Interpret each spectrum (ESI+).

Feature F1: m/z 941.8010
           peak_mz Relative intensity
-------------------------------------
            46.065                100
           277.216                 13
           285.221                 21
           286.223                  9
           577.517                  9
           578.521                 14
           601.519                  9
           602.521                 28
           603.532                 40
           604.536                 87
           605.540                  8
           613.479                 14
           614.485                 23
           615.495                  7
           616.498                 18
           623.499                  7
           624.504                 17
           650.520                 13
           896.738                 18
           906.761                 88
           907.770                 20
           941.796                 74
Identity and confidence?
Losses from the precursor: H2O + NH3 to 906.761, C2H7N to 896.738. Small ions: 46.065 C2H8N+.

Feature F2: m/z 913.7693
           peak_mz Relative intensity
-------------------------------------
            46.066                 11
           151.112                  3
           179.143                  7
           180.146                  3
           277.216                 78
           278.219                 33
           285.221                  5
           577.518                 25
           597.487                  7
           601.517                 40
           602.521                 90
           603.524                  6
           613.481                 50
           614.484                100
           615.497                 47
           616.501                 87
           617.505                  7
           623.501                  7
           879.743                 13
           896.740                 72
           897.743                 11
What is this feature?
Losses from the precursor: NH3 to 896.740. Small ions: 46.066 C2H8N+.

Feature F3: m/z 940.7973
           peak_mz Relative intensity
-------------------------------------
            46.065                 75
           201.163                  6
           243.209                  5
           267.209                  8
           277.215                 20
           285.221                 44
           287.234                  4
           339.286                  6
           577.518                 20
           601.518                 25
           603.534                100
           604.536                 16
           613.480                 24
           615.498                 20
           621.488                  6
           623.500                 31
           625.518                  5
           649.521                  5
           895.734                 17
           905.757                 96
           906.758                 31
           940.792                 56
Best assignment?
Tentative composition C59H106NO7+.
Assigned peaks: m/z 940.792 C59H106NO7+ (precursor); m/z 905.757 C59H101O6+ loss of H2O + NH3; m/z 895.734 C57H99O7+ loss of C2H7N; m/z 625.518 C41H69O4+; m/z 623.500 C41H67O4+; m/z 615.498 C39H67O5+; m/z 613.480 C39H65O5+; m/z 603.534 C39H71O4+; m/z 601.518 C39H69O4+; m/z 577.518 C37H69O4+; m/z 285.221 C20H29O+; m/z 277.215 C18H29O2+; m/z 243.209 C18H27+; m/z 201.163 C15H21+

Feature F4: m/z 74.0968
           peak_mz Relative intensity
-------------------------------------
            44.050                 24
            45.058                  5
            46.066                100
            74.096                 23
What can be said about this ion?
Composition C4H12N+; not identified further. May be an in-source fragment.
Assigned peaks: m/z 74.096 C4H12N+ (precursor); m/z 46.066 C2H8N+ loss of C2H4; m/z 44.050 C2H6N+ loss of C2H6

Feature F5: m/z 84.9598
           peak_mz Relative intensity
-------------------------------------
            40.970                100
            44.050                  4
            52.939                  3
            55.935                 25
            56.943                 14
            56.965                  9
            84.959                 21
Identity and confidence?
Likely inorganic or metal-containing ion.

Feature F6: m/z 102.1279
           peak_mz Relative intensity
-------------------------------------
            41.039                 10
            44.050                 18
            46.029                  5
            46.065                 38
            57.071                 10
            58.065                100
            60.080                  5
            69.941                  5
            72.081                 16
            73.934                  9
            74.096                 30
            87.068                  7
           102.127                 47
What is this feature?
[M+H]+ of C6H15N, probably Triethylamine, CCN(CC)CC.
Assigned peaks: m/z 102.127 C6H16N+ (precursor); m/z 74.096 C4H12N+ loss of C2H4; m/z 72.081 C4H10N+ loss of C2H6; m/z 60.080 C3H10N+ loss of C3H6; m/z 58.065 C3H8N+ loss of C3H8; m/z 46.065 C2H8N+ loss of C4H8; m/z 44.050 C2H6N+ loss of C4H10; m/z 41.039 C3H5+ loss of C3H11N
Chance of each structure for C6H15N [M+H]+: Triethylamine, CCN(CC)CC, p=0.80; something else, p=0.20

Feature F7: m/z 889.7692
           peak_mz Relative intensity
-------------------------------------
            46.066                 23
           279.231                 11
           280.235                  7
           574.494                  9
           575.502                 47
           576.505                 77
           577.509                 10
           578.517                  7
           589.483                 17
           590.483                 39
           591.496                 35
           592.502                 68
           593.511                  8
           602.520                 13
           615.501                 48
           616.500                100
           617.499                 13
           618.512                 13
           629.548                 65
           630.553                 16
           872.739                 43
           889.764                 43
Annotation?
Composition C55H102NO7+; not identified further. The selected precursor is its M+1 isotope peak.

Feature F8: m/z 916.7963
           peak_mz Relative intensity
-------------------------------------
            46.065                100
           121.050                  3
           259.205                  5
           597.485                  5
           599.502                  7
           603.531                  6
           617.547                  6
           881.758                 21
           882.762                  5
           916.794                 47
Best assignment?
Tentative composition C57H106NO7+.
Assigned peaks: m/z 916.794 C57H106NO7+ (precursor); m/z 881.758 C57H101O6+ loss of H2O + NH3; m/z 617.547 C40H73O4+; m/z 599.502 C39H67O4+; m/z 259.205 C18H27O+

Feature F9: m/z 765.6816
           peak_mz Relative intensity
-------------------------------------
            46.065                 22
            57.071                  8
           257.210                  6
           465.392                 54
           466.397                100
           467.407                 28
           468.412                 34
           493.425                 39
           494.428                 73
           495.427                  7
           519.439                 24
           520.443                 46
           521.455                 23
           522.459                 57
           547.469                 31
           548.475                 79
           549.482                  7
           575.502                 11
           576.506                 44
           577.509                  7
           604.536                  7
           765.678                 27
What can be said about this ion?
Small ions: 46.065 C2H8N+.

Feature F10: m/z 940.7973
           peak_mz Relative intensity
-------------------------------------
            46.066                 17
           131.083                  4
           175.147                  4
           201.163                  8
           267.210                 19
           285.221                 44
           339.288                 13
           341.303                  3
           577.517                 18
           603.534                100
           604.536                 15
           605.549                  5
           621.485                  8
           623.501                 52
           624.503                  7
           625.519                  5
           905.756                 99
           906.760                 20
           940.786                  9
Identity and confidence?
Tentative composition C59H106NO7+. The call may need more than this one scan.
Assigned peaks: m/z 940.786 C59H106NO7+ (precursor); m/z 905.756 C59H101O6+ loss of H2O + NH3; m/z 625.519 C41H69O4+; m/z 623.501 C41H67O4+; m/z 605.549 C39H73O4+; m/z 603.534 C39H71O4+; m/z 577.517 C37H69O4+; m/z 339.288 C21H39O3+; m/z 285.221 C20H29O+; m/z 267.210 C20H27+; m/z 201.163 C15H21+

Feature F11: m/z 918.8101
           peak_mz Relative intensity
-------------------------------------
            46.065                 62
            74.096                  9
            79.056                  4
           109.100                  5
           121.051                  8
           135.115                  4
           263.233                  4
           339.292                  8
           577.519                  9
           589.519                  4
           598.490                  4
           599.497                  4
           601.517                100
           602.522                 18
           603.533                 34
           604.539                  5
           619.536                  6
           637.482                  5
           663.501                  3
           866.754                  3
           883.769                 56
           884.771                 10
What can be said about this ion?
Tentative composition C57H108NO7+.
Assigned peaks: m/z 603.533 C39H71O4+; m/z 601.517 C39H69O4+; m/z 577.519 C37H69O4+; m/z 109.100 C8H13+

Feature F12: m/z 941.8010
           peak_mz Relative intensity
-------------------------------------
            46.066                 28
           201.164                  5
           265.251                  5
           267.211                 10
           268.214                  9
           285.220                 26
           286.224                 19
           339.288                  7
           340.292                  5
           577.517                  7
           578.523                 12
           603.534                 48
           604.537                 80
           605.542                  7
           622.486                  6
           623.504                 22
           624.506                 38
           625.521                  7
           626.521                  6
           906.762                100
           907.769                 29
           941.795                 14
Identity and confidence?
Losses from the precursor: H2O + NH3 to 906.762. Small ions: 46.066 C2H8N+.

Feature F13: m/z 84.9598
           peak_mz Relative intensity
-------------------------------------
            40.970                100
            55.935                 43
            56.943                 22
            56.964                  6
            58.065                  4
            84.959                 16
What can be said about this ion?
Likely inorganic or metal-containing ion.

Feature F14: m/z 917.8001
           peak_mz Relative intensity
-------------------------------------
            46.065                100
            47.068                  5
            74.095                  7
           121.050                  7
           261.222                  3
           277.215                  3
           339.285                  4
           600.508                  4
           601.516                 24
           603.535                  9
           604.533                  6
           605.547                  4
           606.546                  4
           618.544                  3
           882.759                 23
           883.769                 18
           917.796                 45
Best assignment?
Losses from the precursor: H2O + NH3 to 882.759. Small ions: 46.065 C2H8N+.

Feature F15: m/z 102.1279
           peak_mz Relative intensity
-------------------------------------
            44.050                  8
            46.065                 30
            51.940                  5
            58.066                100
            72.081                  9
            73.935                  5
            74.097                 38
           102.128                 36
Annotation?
[M+H]+ of C6H15N, probably Triethylamine, CCN(CC)CC.
Assigned peaks: m/z 102.128 C6H16N+ (precursor); m/z 74.097 C4H12N+ loss of C2H4; m/z 72.081 C4H10N+ loss of C2H6; m/z 58.066 C3H8N+ loss of C3H8; m/z 46.065 C2H8N+ loss of C4H8; m/z 44.050 C2H6N+ loss of C4H10
Chance of each structure for C6H15N [M+H]+: Triethylamine, CCN(CC)CC, p=0.80; something else, p=0.20

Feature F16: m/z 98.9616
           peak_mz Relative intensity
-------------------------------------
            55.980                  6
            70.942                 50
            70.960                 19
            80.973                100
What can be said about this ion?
Likely inorganic or metal-containing ion. This scan alone may not settle the call.

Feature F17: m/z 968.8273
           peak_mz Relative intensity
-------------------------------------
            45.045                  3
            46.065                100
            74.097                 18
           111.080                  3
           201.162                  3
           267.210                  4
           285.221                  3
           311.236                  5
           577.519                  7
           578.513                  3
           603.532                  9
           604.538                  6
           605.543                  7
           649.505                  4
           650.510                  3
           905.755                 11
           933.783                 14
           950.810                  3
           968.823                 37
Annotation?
Small ions: 74.097 C4H12N+, 46.065 C2H8N+.

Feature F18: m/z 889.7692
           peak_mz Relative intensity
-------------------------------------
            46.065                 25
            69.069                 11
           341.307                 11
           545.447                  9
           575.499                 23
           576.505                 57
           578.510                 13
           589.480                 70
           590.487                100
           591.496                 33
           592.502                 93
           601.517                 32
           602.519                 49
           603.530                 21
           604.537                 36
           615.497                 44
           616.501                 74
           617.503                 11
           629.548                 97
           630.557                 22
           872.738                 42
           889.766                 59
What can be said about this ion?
Losses from the precursor: NH3 to 872.738. Small ions: 46.065 C2H8N+.

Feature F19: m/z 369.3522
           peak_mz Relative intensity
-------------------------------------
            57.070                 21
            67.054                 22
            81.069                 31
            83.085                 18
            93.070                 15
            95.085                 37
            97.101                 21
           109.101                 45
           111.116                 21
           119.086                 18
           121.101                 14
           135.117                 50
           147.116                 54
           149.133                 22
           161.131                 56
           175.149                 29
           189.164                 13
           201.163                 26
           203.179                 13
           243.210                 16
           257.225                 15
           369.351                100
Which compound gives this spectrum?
[M+H-2H2O]+ of C27H48O2; a weak lead is 5-beta-cholestan-3-beta,6-beta-diol, CC(C)CCCC(C)C1CCC2C3CC(O)C4CC(O)CCC4(C)C3CCC12C or something close to it. Class: Steroids and steroid derivatives.
Assigned peaks: m/z 369.351 C27H45+ (precursor); m/z 257.225 C19H29+ loss of C8H16; m/z 243.210 C18H27+ loss of C9H18; m/z 203.179 C15H23+ loss of C12H22; m/z 201.163 C15H21+ loss of C12H24; m/z 189.164 C14H21+ loss of C13H24; m/z 161.131 C12H17+; m/z 149.133 C11H17+; m/z 147.116 C11H15+; m/z 135.117 C10H15+; m/z 121.101 C9H13+; m/z 119.086 C9H11+; m/z 111.116 C8H15+; m/z 109.101 C8H13+; m/z 97.101 C7H13+; m/z 95.085 C7H11+; m/z 93.070 C7H9+; m/z 83.085 C6H11+; m/z 81.069 C6H9+; m/z 67.054 C5H7+; m/z 57.070 C4H9+

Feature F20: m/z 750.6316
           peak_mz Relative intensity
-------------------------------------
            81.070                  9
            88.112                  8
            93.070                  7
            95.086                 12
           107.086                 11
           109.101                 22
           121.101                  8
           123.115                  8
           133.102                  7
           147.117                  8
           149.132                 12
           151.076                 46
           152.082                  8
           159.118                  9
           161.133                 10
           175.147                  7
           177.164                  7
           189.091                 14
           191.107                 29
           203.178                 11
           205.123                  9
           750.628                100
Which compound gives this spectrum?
Small ions: 151.076 C9H11O2+, 149.132 C11H17+, 147.117 C11H15+, 121.101 C9H13+, 109.101 C8H13+, 107.086 C8H11+, 95.086 C7H11+, 93.070 C7H9+, 88.112 C5H14N+, 81.070 C6H9+.

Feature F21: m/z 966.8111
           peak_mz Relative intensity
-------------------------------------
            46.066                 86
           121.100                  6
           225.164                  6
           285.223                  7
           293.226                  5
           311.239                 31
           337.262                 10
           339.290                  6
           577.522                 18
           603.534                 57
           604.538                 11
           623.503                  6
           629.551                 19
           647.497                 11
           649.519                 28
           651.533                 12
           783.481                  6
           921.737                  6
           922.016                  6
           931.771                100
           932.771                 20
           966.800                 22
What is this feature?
Losses from the precursor: H2O + NH3 to 931.771. Small ions: 121.100 C9H13+.

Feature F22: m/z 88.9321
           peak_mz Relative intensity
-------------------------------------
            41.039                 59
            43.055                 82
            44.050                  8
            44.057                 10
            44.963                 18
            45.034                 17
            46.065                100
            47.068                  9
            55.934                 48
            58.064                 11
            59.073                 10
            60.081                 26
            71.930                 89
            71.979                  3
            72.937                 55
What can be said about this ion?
Likely iron adduct ion: FeHO2+.

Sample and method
Organism or sample type: Homo sapiens
Acquired on: 6545 Q-TOF LC/MS
Dose: 40 uL injection
Project: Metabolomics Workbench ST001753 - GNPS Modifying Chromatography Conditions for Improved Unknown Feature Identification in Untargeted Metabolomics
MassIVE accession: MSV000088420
